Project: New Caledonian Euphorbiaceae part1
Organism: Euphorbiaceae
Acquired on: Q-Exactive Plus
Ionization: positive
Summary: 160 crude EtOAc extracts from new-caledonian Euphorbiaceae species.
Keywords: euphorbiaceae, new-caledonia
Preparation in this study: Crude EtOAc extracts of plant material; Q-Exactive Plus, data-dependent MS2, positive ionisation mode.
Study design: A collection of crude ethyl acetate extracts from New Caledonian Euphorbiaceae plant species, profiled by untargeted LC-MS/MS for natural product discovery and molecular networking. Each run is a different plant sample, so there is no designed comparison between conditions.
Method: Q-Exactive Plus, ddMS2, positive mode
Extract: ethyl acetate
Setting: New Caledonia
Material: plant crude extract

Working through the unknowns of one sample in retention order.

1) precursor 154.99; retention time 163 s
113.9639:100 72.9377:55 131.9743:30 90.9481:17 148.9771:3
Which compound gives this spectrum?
Reads as inorganic or metal-containing ion. Confidence 0.80.

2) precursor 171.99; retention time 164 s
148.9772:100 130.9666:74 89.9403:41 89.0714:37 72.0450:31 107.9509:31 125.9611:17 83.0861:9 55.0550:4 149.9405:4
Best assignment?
Reads as inorganic or metal-containing ion. Confidence 0.80.

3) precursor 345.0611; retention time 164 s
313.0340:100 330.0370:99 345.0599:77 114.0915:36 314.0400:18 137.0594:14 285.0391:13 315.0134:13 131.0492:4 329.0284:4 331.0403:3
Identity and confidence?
Fragments with one fitting formula: 114.0915 C6H12NO+.

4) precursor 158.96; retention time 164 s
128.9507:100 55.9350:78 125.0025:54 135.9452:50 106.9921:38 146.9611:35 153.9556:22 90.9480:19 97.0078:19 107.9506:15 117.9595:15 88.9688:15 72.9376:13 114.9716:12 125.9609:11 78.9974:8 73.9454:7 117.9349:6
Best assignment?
Reads as inorganic or metal-containing ion. Confidence 0.80.

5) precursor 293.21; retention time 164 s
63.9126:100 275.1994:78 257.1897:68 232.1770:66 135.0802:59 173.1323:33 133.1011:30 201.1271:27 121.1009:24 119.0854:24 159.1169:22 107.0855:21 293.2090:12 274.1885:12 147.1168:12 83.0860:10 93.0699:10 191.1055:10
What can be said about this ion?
Fragments with one fitting formula: 173.1323 C13H17+, 159.1169 C12H15+, 147.1168 C11H15+, 119.0854 C9H11+, 107.0855 C8H11+, 93.0699 C7H9+, 83.0860 C6H11+.

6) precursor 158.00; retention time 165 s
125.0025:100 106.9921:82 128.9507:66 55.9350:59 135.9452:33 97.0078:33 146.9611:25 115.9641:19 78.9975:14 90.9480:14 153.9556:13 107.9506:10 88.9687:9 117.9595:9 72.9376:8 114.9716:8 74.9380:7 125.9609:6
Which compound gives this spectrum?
Reads as inorganic or metal-containing ion. Confidence 0.80.

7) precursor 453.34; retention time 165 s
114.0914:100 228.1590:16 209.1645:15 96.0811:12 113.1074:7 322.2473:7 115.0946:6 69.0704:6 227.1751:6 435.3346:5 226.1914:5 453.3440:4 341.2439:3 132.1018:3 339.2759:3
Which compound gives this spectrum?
Fragments with one fitting formula: 113.1074 C6H13N2+, 96.0811 C6H10N+, 69.0704 C5H9+.

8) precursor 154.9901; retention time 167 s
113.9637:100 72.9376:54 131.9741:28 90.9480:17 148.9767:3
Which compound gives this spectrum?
Reads as inorganic or metal-containing ion. Confidence 0.80.

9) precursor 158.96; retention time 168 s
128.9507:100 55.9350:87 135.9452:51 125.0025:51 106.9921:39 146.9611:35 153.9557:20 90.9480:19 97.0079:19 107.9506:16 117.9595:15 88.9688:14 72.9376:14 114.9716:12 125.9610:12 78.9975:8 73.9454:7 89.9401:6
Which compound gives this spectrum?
Reads as inorganic or metal-containing ion. Confidence 0.80.

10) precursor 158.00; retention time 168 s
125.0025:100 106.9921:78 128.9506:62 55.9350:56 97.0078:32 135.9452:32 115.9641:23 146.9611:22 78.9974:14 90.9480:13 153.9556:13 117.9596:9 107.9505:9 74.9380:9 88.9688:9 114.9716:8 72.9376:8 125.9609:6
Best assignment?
Reads as inorganic or metal-containing ion. Confidence 0.80.

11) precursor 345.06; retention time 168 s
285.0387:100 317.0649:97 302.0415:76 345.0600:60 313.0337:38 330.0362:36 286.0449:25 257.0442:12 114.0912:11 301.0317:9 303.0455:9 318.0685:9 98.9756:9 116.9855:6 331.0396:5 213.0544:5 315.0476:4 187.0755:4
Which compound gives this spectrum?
Not annotated.

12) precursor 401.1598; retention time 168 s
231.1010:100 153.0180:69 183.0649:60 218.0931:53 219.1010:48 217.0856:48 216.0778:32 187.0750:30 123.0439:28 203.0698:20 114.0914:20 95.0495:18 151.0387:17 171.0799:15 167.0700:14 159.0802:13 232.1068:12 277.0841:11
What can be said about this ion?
Fragments with one fitting formula: 95.0495 C6H7O+.

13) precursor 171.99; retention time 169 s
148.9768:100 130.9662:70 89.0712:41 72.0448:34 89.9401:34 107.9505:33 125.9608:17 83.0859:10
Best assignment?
Reads as inorganic or metal-containing ion. Confidence 0.80.

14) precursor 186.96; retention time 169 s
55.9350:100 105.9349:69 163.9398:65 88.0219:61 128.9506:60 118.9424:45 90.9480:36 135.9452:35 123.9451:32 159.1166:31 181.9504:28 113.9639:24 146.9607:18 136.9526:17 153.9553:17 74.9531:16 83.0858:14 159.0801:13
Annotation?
Reads as inorganic or metal-containing ion. Confidence 0.80.

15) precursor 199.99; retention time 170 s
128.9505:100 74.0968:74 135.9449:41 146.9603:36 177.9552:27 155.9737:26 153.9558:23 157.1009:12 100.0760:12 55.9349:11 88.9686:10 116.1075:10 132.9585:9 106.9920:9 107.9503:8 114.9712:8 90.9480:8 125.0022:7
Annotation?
Probably not a sample metabolite as such: iron adduct ion, FeC4H13O3Cl+. Confidence 0.94.

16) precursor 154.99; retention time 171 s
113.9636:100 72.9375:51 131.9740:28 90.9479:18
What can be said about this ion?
Reads as inorganic or metal-containing ion. Confidence 0.80.

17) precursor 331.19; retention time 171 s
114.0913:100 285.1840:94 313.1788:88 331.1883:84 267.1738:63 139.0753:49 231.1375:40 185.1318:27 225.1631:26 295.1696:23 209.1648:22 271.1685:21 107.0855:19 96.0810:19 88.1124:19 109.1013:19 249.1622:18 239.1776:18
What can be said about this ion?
Fragments with one fitting formula: 109.1013 C8H13+, 107.0855 C8H11+, 96.0810 C6H10N+, 88.1124 C5H14N+.

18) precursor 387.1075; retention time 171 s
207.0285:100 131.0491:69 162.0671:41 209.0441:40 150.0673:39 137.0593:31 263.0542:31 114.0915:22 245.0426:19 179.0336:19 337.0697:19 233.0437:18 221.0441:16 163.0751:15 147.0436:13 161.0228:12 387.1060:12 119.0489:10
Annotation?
Fragments with one fitting formula: 114.0915 C6H12NO+.

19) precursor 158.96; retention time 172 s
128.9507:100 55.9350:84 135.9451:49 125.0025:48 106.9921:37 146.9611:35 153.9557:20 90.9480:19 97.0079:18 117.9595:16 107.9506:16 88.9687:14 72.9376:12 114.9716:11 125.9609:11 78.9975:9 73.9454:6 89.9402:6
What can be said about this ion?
Reads as inorganic or metal-containing ion. Confidence 0.80.

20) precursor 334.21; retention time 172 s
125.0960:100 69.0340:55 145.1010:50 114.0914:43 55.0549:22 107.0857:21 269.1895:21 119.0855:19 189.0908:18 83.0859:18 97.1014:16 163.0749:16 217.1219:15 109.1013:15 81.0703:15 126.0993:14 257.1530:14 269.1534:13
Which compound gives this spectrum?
Best ion formula, uncertain: C20H29O4+. The selected precursor is its M+1 isotope peak. Confidence 0.66.

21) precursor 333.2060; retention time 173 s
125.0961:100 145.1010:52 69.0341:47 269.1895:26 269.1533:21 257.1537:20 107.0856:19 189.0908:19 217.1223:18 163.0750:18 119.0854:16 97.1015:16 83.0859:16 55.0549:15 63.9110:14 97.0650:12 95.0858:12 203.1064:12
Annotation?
Fragments with one fitting formula: 145.1010 C11H13+, 119.0854 C9H11+, 107.0856 C8H11+, 97.1015 C7H13+, 97.0650 C6H9O+, 95.0858 C7H11+, 83.0859 C6H11+, 69.0341 C4H5O+, 55.0549 C4H7+.

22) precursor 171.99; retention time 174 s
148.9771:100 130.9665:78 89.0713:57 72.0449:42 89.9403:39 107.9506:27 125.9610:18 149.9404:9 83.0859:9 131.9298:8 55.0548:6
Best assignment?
Reads as inorganic or metal-containing ion. Confidence 0.80.

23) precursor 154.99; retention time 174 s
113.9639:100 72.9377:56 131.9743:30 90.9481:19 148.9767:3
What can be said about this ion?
Reads as inorganic or metal-containing ion. Confidence 0.80.

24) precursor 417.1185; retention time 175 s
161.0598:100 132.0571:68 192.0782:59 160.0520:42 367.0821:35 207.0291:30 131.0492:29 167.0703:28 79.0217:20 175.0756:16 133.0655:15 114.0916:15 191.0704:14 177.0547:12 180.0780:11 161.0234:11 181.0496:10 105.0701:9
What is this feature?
Fragments with one fitting formula: 114.0916 C6H12NO+, 105.0701 C8H9+.

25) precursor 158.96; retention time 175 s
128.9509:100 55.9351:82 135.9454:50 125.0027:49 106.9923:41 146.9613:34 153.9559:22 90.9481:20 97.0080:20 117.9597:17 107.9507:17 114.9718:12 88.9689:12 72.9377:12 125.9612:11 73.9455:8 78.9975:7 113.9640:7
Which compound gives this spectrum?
Reads as inorganic or metal-containing ion. Confidence 0.80.
